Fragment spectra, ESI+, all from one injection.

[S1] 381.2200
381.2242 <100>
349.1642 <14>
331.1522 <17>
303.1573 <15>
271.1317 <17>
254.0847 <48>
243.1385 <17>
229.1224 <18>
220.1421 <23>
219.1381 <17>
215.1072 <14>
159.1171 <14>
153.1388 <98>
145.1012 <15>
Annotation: Low-mass fragments fit 159.1171 C12H15+, 153.1388 C9H17N2+, 145.1012 C11H13+. No confident formula. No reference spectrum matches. Observed at 8.3 min.

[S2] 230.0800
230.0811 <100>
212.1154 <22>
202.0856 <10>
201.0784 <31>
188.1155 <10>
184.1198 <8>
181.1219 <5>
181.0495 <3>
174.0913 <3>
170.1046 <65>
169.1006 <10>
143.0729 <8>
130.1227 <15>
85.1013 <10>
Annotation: Mass differences fit CO to 202.0856. No confident formula. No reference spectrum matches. Observed at 8.4 min.

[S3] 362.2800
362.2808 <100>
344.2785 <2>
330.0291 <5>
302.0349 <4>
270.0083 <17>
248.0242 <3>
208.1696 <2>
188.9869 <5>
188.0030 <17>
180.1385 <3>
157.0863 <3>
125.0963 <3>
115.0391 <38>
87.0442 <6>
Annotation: Low-mass fragments fit 157.0863 C8H13O3+, 125.0963 C8H13O+, 115.0391 C5H7O3+, 87.0442 C4H7O2+. No confident formula. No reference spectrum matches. Observed at 8.8 min.

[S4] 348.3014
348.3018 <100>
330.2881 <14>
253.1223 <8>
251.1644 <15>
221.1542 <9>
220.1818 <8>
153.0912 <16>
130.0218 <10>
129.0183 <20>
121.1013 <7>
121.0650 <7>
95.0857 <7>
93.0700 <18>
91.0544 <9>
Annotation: Ion formula probably C21H38N3O+. Observed at 9.6 min.

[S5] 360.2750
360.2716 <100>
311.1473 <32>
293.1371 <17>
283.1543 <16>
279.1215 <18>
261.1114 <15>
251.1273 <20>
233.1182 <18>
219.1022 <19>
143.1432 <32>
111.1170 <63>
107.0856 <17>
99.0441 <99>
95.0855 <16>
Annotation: Low-mass fragments fit 143.1432 C9H19O+, 111.1170 C8H15+, 107.0856 C8H11+, 99.0441 C5H7O2+, 95.0855 C7H11+. No confident formula. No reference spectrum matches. Observed at 8.3 min.

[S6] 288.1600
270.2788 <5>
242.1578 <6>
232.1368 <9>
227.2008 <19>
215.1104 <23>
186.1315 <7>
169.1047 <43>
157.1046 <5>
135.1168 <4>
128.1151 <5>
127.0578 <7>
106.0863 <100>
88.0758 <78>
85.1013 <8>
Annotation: Low-mass fragments fit 106.0863 C4H12NO2+, 88.0758 C4H10NO+, 85.1013 C6H13+. No confident formula. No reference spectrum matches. Observed at 9.1 min.

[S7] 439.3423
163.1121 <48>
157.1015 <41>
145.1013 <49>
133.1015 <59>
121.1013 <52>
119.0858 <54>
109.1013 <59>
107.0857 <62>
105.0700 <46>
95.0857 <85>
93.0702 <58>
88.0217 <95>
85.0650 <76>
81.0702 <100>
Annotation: Low-mass fragments fit 163.1121 C11H15O+, 157.1015 C12H13+, 145.1013 C11H13+, 133.1015 C10H13+, 121.1013 C9H13+, 119.0858 C9H11+, 109.1013 C8H13+, 107.0857 C8H11+, 105.0700 C8H9+, 95.0857 C7H11+, 93.0702 C7H9+, 85.0650 C5H9O+, 81.0702 C6H9+. No confident formula. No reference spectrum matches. Observed at 9.8 min.

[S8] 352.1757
335.1856 <24>
303.1588 <29>
285.1483 <26>
257.1537 <36> <C17H21O2+ (loss of CH5NO4)>
179.0916 <24> <C7H15O5+>
173.0811 <100> <C8H13O4+>
169.1225 <62> <C10H17O2+>
149.0963 <25> <C10H13O+>
129.0547 <39> <C6H9O3+>
125.0962 <25> <C8H13O+>
117.0547 <64> <C5H9O3+>
101.0598 <33> <C5H9O2+>
99.0441 <32> <C5H7O2+>
89.0599 <23> <C4H9O2+>
Annotation: C18H26NO6+; most likely C18H25NO6 as [M+H]+. No structure assigned. Observed at 8.9 min.
Candidates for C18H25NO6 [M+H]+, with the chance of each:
- 0.38 Anacrotine, CC=C1CC(C)C(C)(O)C(=O)OCC2=CCN3CC(O)C(OC1=O)C23
- 0.62 none of these

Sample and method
Source given for the study: environmental samples
Acquired on: Q Exactive
Sample metadata: material: reef seawater dissolved organic matter (PPL extract); setting: coral reef, Moorea; extract: solid-phase extraction (PPL)
Study: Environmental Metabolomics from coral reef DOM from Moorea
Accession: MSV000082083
